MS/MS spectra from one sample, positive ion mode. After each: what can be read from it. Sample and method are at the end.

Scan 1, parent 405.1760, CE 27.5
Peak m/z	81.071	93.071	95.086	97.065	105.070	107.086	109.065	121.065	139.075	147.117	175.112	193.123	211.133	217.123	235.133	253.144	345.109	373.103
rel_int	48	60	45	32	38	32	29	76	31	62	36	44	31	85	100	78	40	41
annotation	C6H9+	C7H9+	C7H11+	C6H9O+	C8H9+	C8H11+	C7H9O+	C8H9O+	C8H11O2+	C11H15+	C12H15O+	C12H17O2+	C12H19O3+ (loss of C6H10O7)	C14H17O2+ (loss of C4H12O8)	C14H19O3+ (loss of C4H10O7)	C14H21O4+ (loss of C4H8O6)	-	-
Call: Ion formula probably C18H29O10+. Estimated probability 0.83.

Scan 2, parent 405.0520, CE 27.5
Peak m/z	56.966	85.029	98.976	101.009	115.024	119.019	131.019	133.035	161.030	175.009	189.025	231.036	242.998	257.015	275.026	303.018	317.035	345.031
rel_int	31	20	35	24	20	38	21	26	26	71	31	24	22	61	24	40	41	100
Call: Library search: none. No formula scored well. Losses from the precursor: C2H4O2 to 345.031. Low-mass fragments fit 85.029 C4H5O2+.

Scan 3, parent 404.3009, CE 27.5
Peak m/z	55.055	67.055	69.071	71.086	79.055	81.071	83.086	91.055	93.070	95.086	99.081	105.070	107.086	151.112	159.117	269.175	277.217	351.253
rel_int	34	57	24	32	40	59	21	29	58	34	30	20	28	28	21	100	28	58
annotation	C4H7+	C5H7+	C5H9+	C5H11+	C6H7+	C6H9+	C6H11+	C7H7+	C7H9+	C7H11+	C6H11O+	C8H9+	C8H11+	C10H15O+	C12H15+	-	C18H29O2+ (loss of C3H13NO4)	C21H35O4+ (loss of 2 H2O + NH3)
Call: C21H42NO6+; most likely C21H38O6 as [M+NH4]+. No structure assigned. Estimated probability 0.96.

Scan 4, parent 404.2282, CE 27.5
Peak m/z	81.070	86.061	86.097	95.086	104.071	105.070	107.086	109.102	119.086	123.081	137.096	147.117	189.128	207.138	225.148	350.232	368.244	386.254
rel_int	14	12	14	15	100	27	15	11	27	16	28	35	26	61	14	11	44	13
annotation	C6H9+	-	-	C7H11+	-	C8H9+	C8H11+	C8H13+	C9H11+	C8H11O+	C9H13O+	C11H15+	C13H17O+	C13H19O2+ (loss of C6H15NO6)	-	-	-	-
Call: Ion formula probably C19H34NO8+. Estimated probability 0.75.

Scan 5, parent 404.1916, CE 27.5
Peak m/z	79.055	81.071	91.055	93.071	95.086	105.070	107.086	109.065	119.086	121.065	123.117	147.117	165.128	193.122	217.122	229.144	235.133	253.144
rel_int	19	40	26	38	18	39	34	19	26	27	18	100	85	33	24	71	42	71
annotation	C6H7+	C6H9+	C7H7+	C7H9+	C7H11+	C8H9+	C8H11+	C7H9O+	C9H11+	C8H9O+	C9H15+	C11H15+	C11H17O+	C12H17O2+	C14H17O2+ (loss of C4H13NO7)	C12H21O4+ (loss of C6H9NO5)	C14H19O3+ (loss of C4H11NO6)	C14H21O4+ (loss of C4H9NO5)
Call: C18H30NO9+; most likely C18H26O9 as [M+NH4]+. No structure assigned. Estimated probability 0.77.

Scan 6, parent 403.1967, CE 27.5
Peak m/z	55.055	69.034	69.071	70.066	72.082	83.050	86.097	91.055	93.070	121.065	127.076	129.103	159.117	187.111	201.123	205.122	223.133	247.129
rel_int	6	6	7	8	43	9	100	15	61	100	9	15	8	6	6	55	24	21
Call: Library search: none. No formula scored well. Losses from the precursor: C6H12O6 to 223.133. Low-mass fragments fit 159.117 C12H15+, 129.103 C6H13N2O+, 127.076 C7H11O2+, 121.065 C8H9O+, 93.070 C7H9+, 91.055 C7H7+, 86.097 C5H12N+, 83.050 C5H7O+, 69.071 C5H9+. Commonly read as 86.097 (leucine or isoleucine immonium), though other structures fit.

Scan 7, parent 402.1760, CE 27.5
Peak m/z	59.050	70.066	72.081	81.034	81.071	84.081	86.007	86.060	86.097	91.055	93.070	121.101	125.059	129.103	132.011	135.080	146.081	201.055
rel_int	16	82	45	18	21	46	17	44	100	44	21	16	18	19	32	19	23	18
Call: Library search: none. Ranked ion formulas (unconfirmed): C18H28NO9+ 0.77. If C18H28NO9+: peaks explained: 201.055 C12H9O3+, 135.080 C9H11O+, 125.059 C7H9O2+, 121.101 C9H13+, 93.070 C7H9+, 91.055 C7H7+, 81.071 C6H9+, 81.034 C5H5O+, 59.050 C3H7O+.

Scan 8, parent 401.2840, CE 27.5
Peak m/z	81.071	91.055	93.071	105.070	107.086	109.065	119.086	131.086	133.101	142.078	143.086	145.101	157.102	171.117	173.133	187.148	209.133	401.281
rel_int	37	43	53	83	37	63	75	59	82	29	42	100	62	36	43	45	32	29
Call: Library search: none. Ranked ion formulas (unconfirmed): C29H37O+ 0.89; C21H41N2O3S+ 0.11. If C29H37O+: peaks explained: 209.133 C16H17+, 187.148 C14H19+, 173.133 C13H17+, 171.117 C13H15+, 157.102 C12H13+, 145.101 C11H13+, 143.086 C11H11+, 133.101 C10H13+, 131.086 C10H11+, 119.086 C9H11+, 109.065 C7H9O+, 107.086 C8H11+, 105.070 C8H9+, 93.071 C7H9+, 91.055 C7H7+, 81.071 C6H9+.

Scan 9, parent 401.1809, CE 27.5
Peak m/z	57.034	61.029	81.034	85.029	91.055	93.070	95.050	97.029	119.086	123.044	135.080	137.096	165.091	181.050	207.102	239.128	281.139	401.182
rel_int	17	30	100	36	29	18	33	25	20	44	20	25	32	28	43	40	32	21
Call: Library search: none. No formula scored well. Losses from the precursor: C6H10O5 to 239.128. Low-mass fragments fit 137.096 C9H13O+, 135.080 C9H11O+, 123.044 C7H7O2+, 119.086 C9H11+, 97.029 C5H5O2+, 95.050 C6H7O+, 93.070 C7H9+, 91.055 C7H7+, 85.029 C4H5O2+, 81.034 C5H5O+. Commonly read as 91.055 (benzyl or tropylium), though other structures fit.

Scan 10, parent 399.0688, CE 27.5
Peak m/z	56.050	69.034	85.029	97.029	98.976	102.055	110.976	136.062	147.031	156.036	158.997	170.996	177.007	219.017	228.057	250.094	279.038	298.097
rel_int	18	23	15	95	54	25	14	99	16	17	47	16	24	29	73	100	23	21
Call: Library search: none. No formula scored well. Low-mass fragments fit 136.062 C5H6N5+, 102.055 C4H8NO2+, 97.029 C5H5O2+, 85.029 C4H5O2+. Commonly read as 136.062 (protonated adenine), though other structures fit.

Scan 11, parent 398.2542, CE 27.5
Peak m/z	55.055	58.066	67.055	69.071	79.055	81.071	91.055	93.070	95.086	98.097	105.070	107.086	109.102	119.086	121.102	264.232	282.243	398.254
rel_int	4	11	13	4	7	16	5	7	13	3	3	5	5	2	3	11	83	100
annotation	C4H7+	C3H8N+	C5H7+	C5H9+	C6H7+	C6H9+	C7H7+	C7H9+	C7H11+	-	-	C8H11+	C8H13+	-	-	C17H30NO+ (loss of C4H6O5)	C17H32NO2+ (loss of C4H4O4)	C21H36NO6+ precursor
Call: Ion formula probably C21H36NO6+. Estimated probability 0.83.

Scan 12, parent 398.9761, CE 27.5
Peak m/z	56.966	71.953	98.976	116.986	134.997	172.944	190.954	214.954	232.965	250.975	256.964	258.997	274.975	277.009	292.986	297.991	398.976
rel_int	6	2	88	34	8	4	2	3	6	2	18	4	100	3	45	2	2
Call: Likely inorganic or metal-containing ion. Estimated probability 0.80.

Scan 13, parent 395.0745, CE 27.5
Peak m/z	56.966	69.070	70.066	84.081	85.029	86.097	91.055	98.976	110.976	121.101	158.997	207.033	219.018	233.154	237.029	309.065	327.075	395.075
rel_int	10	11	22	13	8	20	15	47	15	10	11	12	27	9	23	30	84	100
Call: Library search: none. No formula scored well. Low-mass fragments fit 121.101 C9H13+, 91.055 C7H7+, 86.097 C5H12N+, 85.029 C4H5O2+, 84.081 C5H10N+, 69.070 C5H9+. Commonly read as 91.055 (benzyl or tropylium), 86.097 (leucine or isoleucine immonium), 84.081 (lysine or pipecolate immonium), though other structures fit.

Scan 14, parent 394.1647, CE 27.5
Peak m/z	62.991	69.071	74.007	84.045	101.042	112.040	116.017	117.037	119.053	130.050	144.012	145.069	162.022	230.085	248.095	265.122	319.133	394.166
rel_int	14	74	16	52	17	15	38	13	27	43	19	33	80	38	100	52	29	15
annotation	CH3OS+	C5H9+	C2H4NS+	C4H6NO+	C5H9S+	C5H6NO2+	C4H6NOS+	C5H9OS+	C5H11OS+	C5H8NO3+	C5H6NO2S+	C7H13OS+	C5H8NO3S+	C10H16NO3S+ (loss of C5H12N2O4)	C10H18NO4S+ (loss of C5H10N2O3)	C10H21N2O4S+ (loss of C5H7NO3)	C13H23N2O5S+ (loss of C2H5NO2)	C15H28N3O7S+ precursor
Call: Tentatively NC(CCC(=O)NC(CSCCCCCO)C(=O)NCC(=O)O)C(=O)O or a related isomer (C15H27N3O7S, [M+H]+). Class: Carboxylic acids and derivatives. Estimated probability 0.51.
Ranked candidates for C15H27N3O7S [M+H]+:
- NC(CCC(=O)NC(CSCCCCCO)C(=O)NCC(=O)O)C(=O)O 11%
- CCCC(O)CSCC(NC(=O)CCC(N)C(=O)O)C(=O)NCC(=O)O 6%
- other 83%

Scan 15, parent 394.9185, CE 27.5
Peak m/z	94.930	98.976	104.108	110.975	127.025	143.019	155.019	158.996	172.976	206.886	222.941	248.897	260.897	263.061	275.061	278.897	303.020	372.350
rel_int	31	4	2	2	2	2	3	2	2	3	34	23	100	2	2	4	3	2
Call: Likely inorganic or metal-containing ion. Estimated probability 0.65.

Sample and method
Species named by the depositors: Solanum nigrum
MS platform: Q Exactive
Study: Reference metabolome of Solanum nigrum, several tissues, redundant spectra removed
